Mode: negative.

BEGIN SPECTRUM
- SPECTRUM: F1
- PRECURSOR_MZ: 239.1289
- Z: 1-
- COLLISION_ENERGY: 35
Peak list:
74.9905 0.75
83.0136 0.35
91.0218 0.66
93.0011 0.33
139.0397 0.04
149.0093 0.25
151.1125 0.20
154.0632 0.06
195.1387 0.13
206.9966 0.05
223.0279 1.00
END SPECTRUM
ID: Ion C13H19O4-, likely [M-H]- of C13H20O4; structure open. Much of the strong signal is not assigned to this ion. The spectrum may be mixed. tR 1.1 min.

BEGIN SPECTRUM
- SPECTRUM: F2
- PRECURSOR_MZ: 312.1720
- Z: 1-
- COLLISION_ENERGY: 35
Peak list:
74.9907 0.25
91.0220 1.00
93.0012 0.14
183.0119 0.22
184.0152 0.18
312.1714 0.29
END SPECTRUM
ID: Ion C17H27O3S-, likely [M-H]- of C17H28O3S; structure open. Class: Benzene and substituted derivatives. What was isolated is the M+1 isotope of that ion. (p = 0.93). tR 1.1 min.

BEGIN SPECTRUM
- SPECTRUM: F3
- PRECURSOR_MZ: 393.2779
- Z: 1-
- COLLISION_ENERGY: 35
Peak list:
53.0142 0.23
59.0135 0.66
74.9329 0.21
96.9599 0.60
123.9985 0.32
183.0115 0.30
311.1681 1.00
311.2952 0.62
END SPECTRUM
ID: By mass alone: 59.0135 C2H3O2-, 53.0142 C2HN2-. Formula: undetermined. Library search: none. tR 1.1 min.

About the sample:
Source: Homo sapiens
MS platform: Thermo Orbitrap Fusion Lumos Tribrid
Preparation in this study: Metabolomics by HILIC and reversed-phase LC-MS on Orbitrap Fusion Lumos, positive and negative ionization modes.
Material: CAR-T cells
Health: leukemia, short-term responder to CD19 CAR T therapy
Treatment: rapamycin (mTOR inhibitor)
Method: HILIC negative mode
Sample metadata: outcome: Short term responders
Study: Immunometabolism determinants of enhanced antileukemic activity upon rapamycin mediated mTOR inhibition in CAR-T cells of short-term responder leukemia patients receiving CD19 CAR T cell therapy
